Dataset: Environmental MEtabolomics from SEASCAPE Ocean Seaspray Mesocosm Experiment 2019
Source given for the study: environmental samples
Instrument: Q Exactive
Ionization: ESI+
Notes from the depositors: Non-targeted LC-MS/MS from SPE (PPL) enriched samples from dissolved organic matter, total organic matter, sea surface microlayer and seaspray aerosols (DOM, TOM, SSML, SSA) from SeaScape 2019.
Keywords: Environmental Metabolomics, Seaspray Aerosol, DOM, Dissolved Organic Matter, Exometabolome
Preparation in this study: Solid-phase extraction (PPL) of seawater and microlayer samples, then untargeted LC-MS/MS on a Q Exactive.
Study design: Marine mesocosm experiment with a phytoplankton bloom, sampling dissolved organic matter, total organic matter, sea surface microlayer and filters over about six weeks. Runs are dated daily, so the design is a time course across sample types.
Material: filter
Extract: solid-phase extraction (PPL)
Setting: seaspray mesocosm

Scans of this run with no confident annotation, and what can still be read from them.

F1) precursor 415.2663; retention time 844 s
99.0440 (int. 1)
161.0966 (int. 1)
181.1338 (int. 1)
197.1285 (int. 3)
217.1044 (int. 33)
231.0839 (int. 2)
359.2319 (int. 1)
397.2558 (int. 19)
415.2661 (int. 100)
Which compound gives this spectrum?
Likely formula C20H40O7 ([M+Na]+, ion C20H40NaO7+). Confidence 0.78.
Assigned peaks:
- 217.1044 C8H18NaO5+
- 231.0839 C8H16NaO6+
- 397.2558 C20H38NaO6+ loss of H2O
- 415.2661 precursor

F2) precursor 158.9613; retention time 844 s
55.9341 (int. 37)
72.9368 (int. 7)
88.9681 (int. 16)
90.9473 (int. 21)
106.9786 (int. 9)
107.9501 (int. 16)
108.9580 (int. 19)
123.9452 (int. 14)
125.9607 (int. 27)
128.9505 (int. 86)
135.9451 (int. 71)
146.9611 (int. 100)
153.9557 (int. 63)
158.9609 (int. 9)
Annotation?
Reads as inorganic or metal-containing ion. Confidence 0.80.

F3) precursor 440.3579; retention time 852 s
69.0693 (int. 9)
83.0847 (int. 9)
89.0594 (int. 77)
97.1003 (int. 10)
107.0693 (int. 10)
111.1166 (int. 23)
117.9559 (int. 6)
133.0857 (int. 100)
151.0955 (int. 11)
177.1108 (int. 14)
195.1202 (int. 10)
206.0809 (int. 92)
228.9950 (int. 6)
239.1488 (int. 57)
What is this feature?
Likely formula C22H46O7 ([M+NH4]+, ion C22H50NO7+). Confidence 0.91.
Structure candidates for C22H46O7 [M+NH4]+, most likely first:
- 0.21 OCCCCCCCCCCCCOCCOCCOCCOCCOCCO
- 0.05 CCCCCCCCCCC(O)COCCOCCOCCOCCOCCO
- 0.74 not listed
Assigned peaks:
- 69.0693 C5H9+
- 83.0847 C6H11+
- 89.0594 C4H9O2+
- 97.1003 C7H13+
- 107.0693 C4H11O3+
- 111.1166 C8H15+
- 133.0857 C6H13O3+
- 151.0955 C6H15O4+
- 239.1488 C10H23O6+

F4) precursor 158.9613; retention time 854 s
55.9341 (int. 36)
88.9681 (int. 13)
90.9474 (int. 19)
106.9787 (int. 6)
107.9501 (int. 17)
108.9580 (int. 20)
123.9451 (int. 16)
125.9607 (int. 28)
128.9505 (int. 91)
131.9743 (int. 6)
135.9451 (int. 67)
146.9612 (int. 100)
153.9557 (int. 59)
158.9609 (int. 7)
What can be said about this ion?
Reads as inorganic or metal-containing ion. Confidence 0.80.

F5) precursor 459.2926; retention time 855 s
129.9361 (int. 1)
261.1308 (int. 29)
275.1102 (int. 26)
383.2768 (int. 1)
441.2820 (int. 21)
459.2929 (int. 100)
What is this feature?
Tentative composition C22H44NaO8+. Confidence 0.89.
Assigned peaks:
- 261.1308 C10H22NaO6+
- 275.1102 C10H20NaO7+
- 441.2820 C22H42NaO7+ loss of H2O
- 459.2929 precursor

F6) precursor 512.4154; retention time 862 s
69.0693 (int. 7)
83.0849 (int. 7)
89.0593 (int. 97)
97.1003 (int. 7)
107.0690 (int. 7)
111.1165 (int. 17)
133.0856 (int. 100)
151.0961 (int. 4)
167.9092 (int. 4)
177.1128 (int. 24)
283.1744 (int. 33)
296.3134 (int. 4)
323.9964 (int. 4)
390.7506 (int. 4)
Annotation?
Likely formula C26H54O8 ([M+NH4]+, ion C26H58NO8+). Confidence 0.79.
Structure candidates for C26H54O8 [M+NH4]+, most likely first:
- 0.05 CCCCCCCCCCCCC(O)COCCOCCOCCOCCOCCOCCO
- 0.05 Dodecylheptaglycol, CCCCCCCCCCCCOCCOCCOCCOCCOCCOCCOCCO
- 0.90 not listed
Assigned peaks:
- 69.0693 C5H9+
- 83.0849 C6H11+
- 89.0593 C4H9O2+
- 97.1003 C7H13+
- 111.1165 C8H15+
- 133.0856 C6H13O3+
- 151.0961 C6H15O4+
- 177.1128 C8H17O4+
- 283.1744 C12H27O7+

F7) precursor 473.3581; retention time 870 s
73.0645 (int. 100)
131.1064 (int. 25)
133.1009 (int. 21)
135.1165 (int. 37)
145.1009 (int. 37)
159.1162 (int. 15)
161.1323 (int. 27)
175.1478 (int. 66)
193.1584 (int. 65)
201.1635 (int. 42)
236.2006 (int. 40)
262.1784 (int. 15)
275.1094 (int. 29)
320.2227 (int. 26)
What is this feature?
Tentative formulas, best first: C25H49N2O6+ (83% of fragment height). If C25H49N2O6+: fragment formulas: 236.2006 C15H26NO+, 201.1635 C15H21+, 193.1584 C13H21O+, 175.1478 C13H19+, 161.1323 C12H17+, 159.1162 C12H15+, 145.1009 C11H13+, 135.1165 C10H15+, 133.1009 C10H13+, 131.1064 C7H15O2+, 73.0645 C4H9O+. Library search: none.

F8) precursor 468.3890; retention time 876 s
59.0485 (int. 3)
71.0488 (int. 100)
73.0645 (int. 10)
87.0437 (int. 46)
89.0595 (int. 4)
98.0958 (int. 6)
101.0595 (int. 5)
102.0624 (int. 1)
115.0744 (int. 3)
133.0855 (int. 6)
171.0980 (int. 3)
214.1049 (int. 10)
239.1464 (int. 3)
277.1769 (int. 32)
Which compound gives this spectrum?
Tentative composition C24H54NO7+. Confidence 0.50.
Assigned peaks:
- 71.0488 C4H7O+
- 73.0645 C4H9O+
- 87.0437 C4H7O2+
- 101.0595 C5H9O2+

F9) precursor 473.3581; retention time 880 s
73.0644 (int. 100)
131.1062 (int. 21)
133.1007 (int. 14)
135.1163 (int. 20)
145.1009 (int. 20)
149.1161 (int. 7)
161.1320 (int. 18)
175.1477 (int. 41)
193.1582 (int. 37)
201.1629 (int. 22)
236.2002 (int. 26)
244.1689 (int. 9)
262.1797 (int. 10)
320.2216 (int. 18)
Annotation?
Tentative formulas, best first: C25H49N2O6+ (79% of fragment height). If C25H49N2O6+: fragment formulas: 244.1689 C16H22NO+, 236.2002 C15H26NO+, 201.1629 C15H21+, 193.1582 C13H21O+, 175.1477 C13H19+, 161.1320 C12H17+, 149.1161 C7H17O3+, 145.1009 C11H13+, 135.1163 C10H15+, 133.1007 C10H13+, 131.1062 C7H15O2+, 73.0644 C4H9O+. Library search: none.

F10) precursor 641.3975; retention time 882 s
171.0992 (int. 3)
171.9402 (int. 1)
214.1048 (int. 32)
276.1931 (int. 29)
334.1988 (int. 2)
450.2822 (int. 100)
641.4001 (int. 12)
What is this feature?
Tentative formulas, best first: C31H58N2NaO10+ (96% of fragment height). Top candidate: [M+Na]+ of C31H58N2O10. If C31H58N2NaO10+: fragment formulas: 450.2822 C23H41NNaO6+, 276.1931 C15H27NNaO2+, 214.1048 C8H17NNaO4+. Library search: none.

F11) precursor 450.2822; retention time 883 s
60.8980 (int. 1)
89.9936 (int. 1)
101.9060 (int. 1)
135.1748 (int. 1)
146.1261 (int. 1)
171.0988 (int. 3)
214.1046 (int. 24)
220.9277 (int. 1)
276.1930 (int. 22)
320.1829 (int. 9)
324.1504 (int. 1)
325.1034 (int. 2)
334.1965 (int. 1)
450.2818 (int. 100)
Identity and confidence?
Likely formula C23H41NO6 ([M+Na]+, ion C23H41NNaO6+). Confidence 0.82.
Assigned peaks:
- 171.0988 C7H16NaO3+
- 214.1046 C8H17NNaO4+
- 276.1930 C15H27NNaO2+
- 320.1829 C16H27NNaO4+
- 450.2818 precursor

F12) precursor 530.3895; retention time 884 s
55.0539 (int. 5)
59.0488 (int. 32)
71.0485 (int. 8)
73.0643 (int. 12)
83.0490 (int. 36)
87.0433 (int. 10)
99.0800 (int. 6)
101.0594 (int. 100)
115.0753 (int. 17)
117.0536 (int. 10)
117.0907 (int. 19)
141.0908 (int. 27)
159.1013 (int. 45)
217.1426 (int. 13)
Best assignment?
Likely formula C25H52O10 ([M+NH4]+, ion C25H56NO10+). Confidence 0.82.
Assigned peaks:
- 55.0539 C4H7+
- 59.0488 C3H7O+
- 71.0485 C4H7O+
- 73.0643 C4H9O+
- 83.0490 C5H7O+
- 87.0433 C4H7O2+
- 99.0800 C6H11O+
- 101.0594 C5H9O2+
- 115.0753 C6H11O2+
- 117.0536 C5H9O3+
- 117.0907 C6H13O2+
- 141.0908 C8H13O2+
- 159.1013 C8H15O3+
- 217.1426 C11H21O4+

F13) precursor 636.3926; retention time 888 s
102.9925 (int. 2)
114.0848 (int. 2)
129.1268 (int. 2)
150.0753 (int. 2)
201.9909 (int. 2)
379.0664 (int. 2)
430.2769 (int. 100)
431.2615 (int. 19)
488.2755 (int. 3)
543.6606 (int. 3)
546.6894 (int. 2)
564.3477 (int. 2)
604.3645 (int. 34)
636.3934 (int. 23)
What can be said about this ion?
Mass differences fit CH4O to 604.3645. No confident formula. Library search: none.

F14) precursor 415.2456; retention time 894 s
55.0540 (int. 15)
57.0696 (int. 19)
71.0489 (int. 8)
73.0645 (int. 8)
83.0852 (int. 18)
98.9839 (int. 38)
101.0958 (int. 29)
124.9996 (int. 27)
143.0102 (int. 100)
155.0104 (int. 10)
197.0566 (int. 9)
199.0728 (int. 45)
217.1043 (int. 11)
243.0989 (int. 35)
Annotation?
Likely formula C18H39O8P ([M+H]+, ion C18H40O8P+). Confidence 0.99.
Structure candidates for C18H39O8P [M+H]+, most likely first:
- 0.30 bis(2-butoxyethyl) 2-(3-hydroxybutoxy)ethyl phosphate, CCCCOCCOP(=O)(OCCOCCCC)OCCOCCC(C)O
- 0.06 bis(2-butoxyethyl) 2-(2-hydroxybutoxy)ethyl phosphate, CCCCOCCOP(=O)(OCCOCCCC)OCCOCC(O)CC (in silico)
- 0.05 bis(2-butoxyethyl) 2-(4-hydroxybutoxy)ethyl phosphate, CCCCOCCOP(=O)(OCCOCCCC)OCCOCCCCO
- 0.05 bis(2-butoxyethyl) 2-(1-hydroxybutoxy)ethyl phosphate, CCCCOCCOP(=O)(OCCOCCCC)OCCOC(O)CCC
- 0.54 not listed
Assigned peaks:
- 55.0540 C4H7+
- 57.0696 C4H9+
- 71.0489 C4H7O+
- 73.0645 C4H9O+
- 83.0852 C6H11+
- 98.9839 H4O4P+
- 101.0958 C6H13O+
- 124.9996 C2H6O4P+
- 143.0102 C2H8O5P+
- 155.0104 C3H8O5P+
- 197.0566 C6H14O5P+
- 199.0728 C6H16O5P+
- 243.0989 C8H20O6P+

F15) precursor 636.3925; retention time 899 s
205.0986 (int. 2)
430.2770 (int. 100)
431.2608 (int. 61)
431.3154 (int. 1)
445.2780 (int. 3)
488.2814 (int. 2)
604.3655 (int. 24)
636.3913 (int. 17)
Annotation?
Mass differences fit CH4O to 604.3655. Tentative formulas, best first: C29H59NNaO12+ (100% of fragment height). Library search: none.

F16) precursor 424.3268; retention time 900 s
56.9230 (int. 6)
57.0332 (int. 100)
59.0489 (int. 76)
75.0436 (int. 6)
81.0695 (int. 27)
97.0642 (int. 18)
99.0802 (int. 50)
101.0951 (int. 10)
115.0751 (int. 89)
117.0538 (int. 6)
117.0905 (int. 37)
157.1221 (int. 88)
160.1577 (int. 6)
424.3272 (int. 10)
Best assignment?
Tentatively C=CCOCC(C)OCC(C)OCC(C)OCC(C)OCC(C)OCC(C)O (C21H42O7, [M+NH4]+). Confidence 0.62.
Structure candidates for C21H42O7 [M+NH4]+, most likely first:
- 0.62 C=CCOCC(C)OCC(C)OCC(C)OCC(C)OCC(C)OCC(C)O
- 0.03 C=CCOC(C)COC(C)COC(C)COC(C)COC(C)COC(C)CO (in silico)
- 0.35 not listed
Assigned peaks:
- 57.0332 C3H5O+
- 59.0489 C3H7O+
- 75.0436 C3H7O2+
- 81.0695 C6H9+
- 97.0642 C6H9O+
- 99.0802 C6H11O+
- 101.0951 C6H13O+
- 115.0751 C6H11O2+
- 117.0538 C5H9O3+
- 117.0905 C6H13O2+
- 157.1221 C9H17O2+
- 424.3272 precursor

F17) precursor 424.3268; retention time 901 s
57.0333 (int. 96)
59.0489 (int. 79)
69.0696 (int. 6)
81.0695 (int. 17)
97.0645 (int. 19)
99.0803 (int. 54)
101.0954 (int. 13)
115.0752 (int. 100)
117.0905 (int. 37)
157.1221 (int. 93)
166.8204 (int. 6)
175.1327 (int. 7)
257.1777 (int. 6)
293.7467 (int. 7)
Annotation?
Tentatively C=CCOCC(C)OCC(C)OCC(C)OCC(C)OCC(C)OCC(C)O (C21H42O7, [M+NH4]+). Confidence 0.62.
Structure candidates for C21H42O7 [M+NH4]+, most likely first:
- 0.62 C=CCOCC(C)OCC(C)OCC(C)OCC(C)OCC(C)OCC(C)O
- 0.03 C=CCOC(C)COC(C)COC(C)COC(C)COC(C)COC(C)CO (in silico)
- 0.35 not listed
Assigned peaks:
- 57.0333 C3H5O+
- 59.0489 C3H7O+
- 69.0696 C5H9+
- 81.0695 C6H9+
- 97.0645 C6H9O+
- 99.0803 C6H11O+
- 101.0954 C6H13O+
- 115.0752 C6H11O2+
- 117.0905 C6H13O2+
- 157.1221 C9H17O2+
- 175.1327 C9H19O3+

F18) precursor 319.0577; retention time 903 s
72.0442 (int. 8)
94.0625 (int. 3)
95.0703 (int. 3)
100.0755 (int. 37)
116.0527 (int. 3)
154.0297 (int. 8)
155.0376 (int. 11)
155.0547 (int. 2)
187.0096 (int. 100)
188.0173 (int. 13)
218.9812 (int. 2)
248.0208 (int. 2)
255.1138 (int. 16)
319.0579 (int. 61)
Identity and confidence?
Likely formula C10H20N2O2S3 ([M+Na]+, ion C10H20N2NaO2S3+). Confidence 0.80.
Structure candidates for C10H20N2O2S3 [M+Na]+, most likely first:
- 0.20 CCN(CC)C(=O)SSSC(=O)N(CC)CC (in silico)
- 0.80 not listed
Assigned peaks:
- 72.0442 C3H6NO+
- 100.0755 C5H10NO+
- 154.0297 C5H9NNaOS+
- 188.0173 C5H11NNaOS2+
- 255.1138 C10H20N2NaO2S+ loss of S2
- 319.0579 precursor

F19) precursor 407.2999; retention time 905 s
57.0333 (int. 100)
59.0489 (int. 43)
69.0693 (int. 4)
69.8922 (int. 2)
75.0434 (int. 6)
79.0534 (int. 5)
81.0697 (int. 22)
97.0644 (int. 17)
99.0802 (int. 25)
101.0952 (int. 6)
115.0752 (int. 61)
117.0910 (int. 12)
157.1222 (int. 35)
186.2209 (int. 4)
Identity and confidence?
Tentatively C=CCOCC(C)OCC(C)OCC(C)OCC(C)OCC(C)OCC(C)O (C21H42O7, [M+H]+). Confidence 0.55.
Structure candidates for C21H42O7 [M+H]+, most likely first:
- 0.55 C=CCOCC(C)OCC(C)OCC(C)OCC(C)OCC(C)OCC(C)O
- 0.45 not listed
Assigned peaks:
- 57.0333 C3H5O+
- 59.0489 C3H7O+
- 69.0693 C5H9+
- 75.0434 C3H7O2+
- 79.0534 C6H7+
- 81.0697 C6H9+
- 97.0644 C6H9O+
- 99.0802 C6H11O+
- 101.0952 C6H13O+
- 115.0752 C6H11O2+
- 117.0910 C6H13O2+
- 157.1222 C9H17O2+

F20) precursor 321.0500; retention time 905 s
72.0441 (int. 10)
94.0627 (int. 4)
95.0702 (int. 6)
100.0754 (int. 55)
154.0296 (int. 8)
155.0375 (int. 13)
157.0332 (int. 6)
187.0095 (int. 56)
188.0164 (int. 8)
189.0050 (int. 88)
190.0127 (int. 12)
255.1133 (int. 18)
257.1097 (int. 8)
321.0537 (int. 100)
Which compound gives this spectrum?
By mass alone: 100.0754 C5H10NO+, 72.0441 C3H6NO+. Tentative formulas, best first: C9H13N4O7S+ (71% of fragment height); C15H11F2N2O2S+ (72% of fragment height). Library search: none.

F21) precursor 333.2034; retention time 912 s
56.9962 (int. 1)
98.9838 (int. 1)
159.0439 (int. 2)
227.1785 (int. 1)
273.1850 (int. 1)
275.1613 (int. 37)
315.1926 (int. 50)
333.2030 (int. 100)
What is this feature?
Tentative composition C18H30NaO4+. Confidence 0.87.
Assigned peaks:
- 275.1613 C15H24NaO3+ loss of C3H6O
- 315.1926 C18H28NaO3+ loss of H2O
- 333.2030 precursor

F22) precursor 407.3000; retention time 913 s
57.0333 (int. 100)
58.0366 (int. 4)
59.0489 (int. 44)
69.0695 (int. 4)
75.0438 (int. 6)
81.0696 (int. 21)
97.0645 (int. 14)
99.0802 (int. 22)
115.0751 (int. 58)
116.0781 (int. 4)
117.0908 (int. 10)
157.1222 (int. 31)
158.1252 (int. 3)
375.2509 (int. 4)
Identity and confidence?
Tentatively C=CCOCC(C)OCC(C)OCC(C)OCC(C)OCC(C)OCC(C)O (C21H42O7, [M+H]+). Class: Organooxygen compounds. Confidence 0.55.
Structure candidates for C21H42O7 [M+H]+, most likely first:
- 0.55 C=CCOCC(C)OCC(C)OCC(C)OCC(C)OCC(C)OCC(C)O
- 0.45 not listed
Assigned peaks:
- 57.0333 C3H5O+
- 59.0489 C3H7O+
- 75.0438 C3H7O2+
- 81.0696 C6H9+
- 97.0645 C6H9O+
- 99.0802 C6H11O+
- 115.0751 C6H11O2+
- 117.0908 C6H13O2+
- 157.1222 C9H17O2+

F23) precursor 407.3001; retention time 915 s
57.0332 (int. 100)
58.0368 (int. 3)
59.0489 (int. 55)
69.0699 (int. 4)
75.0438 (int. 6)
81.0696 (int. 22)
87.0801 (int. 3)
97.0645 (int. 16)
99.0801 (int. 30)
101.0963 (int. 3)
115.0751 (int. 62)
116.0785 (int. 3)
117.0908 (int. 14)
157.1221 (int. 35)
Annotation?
Tentatively C=CCOCC(C)OCC(C)OCC(C)OCC(C)OCC(C)OCC(C)O (C21H42O7, [M+H]+). Confidence 0.55.
Structure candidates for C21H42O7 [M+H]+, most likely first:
- 0.55 C=CCOCC(C)OCC(C)OCC(C)OCC(C)OCC(C)OCC(C)O
- 0.45 not listed
Assigned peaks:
- 57.0332 C3H5O+
- 59.0489 C3H7O+
- 69.0699 C5H9+
- 75.0438 C3H7O2+
- 81.0696 C6H9+
- 97.0645 C6H9O+
- 99.0801 C6H11O+
- 115.0751 C6H11O2+
- 117.0908 C6H13O2+
- 157.1221 C9H17O2+

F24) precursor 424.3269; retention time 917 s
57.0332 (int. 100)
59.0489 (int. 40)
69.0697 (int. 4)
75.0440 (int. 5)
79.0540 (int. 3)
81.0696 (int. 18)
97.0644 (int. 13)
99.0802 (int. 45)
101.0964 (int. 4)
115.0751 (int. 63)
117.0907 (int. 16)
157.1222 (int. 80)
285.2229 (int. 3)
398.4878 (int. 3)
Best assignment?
Tentatively C=CCOCC(C)OCC(C)OCC(C)OCC(C)OCC(C)OCC(C)O (C21H42O7, [M+NH4]+). Class: Organooxygen compounds. Confidence 0.62.
Structure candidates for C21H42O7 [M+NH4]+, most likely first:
- 0.62 C=CCOCC(C)OCC(C)OCC(C)OCC(C)OCC(C)OCC(C)O
- 0.03 C=CCOC(C)COC(C)COC(C)COC(C)COC(C)COC(C)CO (in silico)
- 0.35 not listed
Assigned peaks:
- 57.0332 C3H5O+
- 59.0489 C3H7O+
- 69.0697 C5H9+
- 75.0440 C3H7O2+
- 81.0696 C6H9+
- 97.0644 C6H9O+
- 99.0802 C6H11O+
- 101.0964 C6H13O+
- 115.0751 C6H11O2+
- 117.0907 C6H13O2+
- 157.1222 C9H17O2+

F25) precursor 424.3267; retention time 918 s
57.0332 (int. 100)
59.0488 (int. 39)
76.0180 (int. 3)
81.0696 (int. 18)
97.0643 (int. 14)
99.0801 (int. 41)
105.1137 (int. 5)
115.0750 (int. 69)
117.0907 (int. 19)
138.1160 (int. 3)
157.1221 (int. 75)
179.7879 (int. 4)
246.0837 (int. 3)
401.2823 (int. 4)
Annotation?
Tentatively C=CCOCC(C)OCC(C)OCC(C)OCC(C)OCC(C)OCC(C)O (C21H42O7, [M+NH4]+). Confidence 0.62.
Structure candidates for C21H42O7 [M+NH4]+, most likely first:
- 0.62 C=CCOCC(C)OCC(C)OCC(C)OCC(C)OCC(C)OCC(C)O
- 0.03 C=CCOC(C)COC(C)COC(C)COC(C)COC(C)COC(C)CO (in silico)
- 0.35 not listed
Assigned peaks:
- 57.0332 C3H5O+
- 59.0488 C3H7O+
- 81.0696 C6H9+
- 97.0643 C6H9O+
- 99.0801 C6H11O+
- 115.0750 C6H11O2+
- 117.0907 C6H13O2+
- 157.1221 C9H17O2+

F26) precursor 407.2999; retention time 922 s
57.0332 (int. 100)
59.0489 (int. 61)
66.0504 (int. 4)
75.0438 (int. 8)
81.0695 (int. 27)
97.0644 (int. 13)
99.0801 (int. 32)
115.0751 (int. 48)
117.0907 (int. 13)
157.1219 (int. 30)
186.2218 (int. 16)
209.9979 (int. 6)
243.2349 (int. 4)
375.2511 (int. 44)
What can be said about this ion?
Tentatively C=CCOCC(C)OCC(C)OCC(C)OCC(C)OCC(C)OCC(C)O (C21H42O7, [M+H]+). Confidence 0.54.
Structure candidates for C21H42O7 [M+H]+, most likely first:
- 0.54 C=CCOCC(C)OCC(C)OCC(C)OCC(C)OCC(C)OCC(C)O
- 0.46 not listed
Assigned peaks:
- 57.0332 C3H5O+
- 59.0489 C3H7O+
- 75.0438 C3H7O2+
- 81.0695 C6H9+
- 97.0644 C6H9O+
- 99.0801 C6H11O+
- 115.0751 C6H11O2+
- 117.0907 C6H13O2+
- 157.1219 C9H17O2+

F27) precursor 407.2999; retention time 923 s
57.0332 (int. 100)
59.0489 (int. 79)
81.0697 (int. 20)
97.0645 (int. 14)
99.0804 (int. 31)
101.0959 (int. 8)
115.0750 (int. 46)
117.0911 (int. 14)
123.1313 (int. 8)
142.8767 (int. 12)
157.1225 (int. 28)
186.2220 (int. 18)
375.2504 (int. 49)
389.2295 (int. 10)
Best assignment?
Tentatively C=CCOCC(C)OCC(C)OCC(C)OCC(C)OCC(C)OCC(C)O (C21H42O7, [M+H]+). Class: Organooxygen compounds. Confidence 0.52.
Structure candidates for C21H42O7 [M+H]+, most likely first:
- 0.52 C=CCOCC(C)OCC(C)OCC(C)OCC(C)OCC(C)OCC(C)O
- 0.48 not listed
Assigned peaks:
- 57.0332 C3H5O+
- 59.0489 C3H7O+
- 81.0697 C6H9+
- 97.0645 C6H9O+
- 99.0804 C6H11O+
- 101.0959 C6H13O+
- 115.0750 C6H11O2+
- 117.0911 C6H13O2+
- 157.1225 C9H17O2+

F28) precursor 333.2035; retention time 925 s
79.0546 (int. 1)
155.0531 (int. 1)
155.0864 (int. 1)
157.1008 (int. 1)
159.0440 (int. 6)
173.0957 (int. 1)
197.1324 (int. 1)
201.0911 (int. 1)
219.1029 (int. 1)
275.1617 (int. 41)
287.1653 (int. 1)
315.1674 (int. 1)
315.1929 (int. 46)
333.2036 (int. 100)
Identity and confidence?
Tentative composition C18H30NaO4+. Confidence 0.86.
Assigned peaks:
- 275.1617 C15H24NaO3+ loss of C3H6O
- 315.1929 C18H28NaO3+ loss of H2O
- 333.2036 precursor

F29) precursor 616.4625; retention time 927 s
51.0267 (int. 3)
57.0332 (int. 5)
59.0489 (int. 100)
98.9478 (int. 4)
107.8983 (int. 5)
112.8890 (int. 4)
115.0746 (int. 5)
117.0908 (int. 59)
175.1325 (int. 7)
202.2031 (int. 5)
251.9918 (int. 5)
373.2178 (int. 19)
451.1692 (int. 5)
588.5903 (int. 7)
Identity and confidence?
Likely PPG (10), CC(O)COC(C)COC(C)COC(C)COC(C)COC(C)COC(C)COC(C)COC(C)COC(C)CO (C30H62O11, [M+NH4]+). Class: Organooxygen compounds. Confidence 0.79.
Structure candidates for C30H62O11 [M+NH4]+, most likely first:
- 0.79 PPG (10), CC(O)COC(C)COC(C)COC(C)COC(C)COC(C)COC(C)COC(C)COC(C)COC(C)CO
- 0.06 CC(O)COC(C)COC(C)COC(C)COC(C)COCC(C)OCC(C)OCC(C)OCC(C)OCC(C)O
- 0.15 not listed
Assigned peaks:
- 57.0332 C3H5O+
- 59.0489 C3H7O+
- 115.0746 C6H11O2+
- 117.0908 C6H13O2+
- 175.1325 C9H19O3+
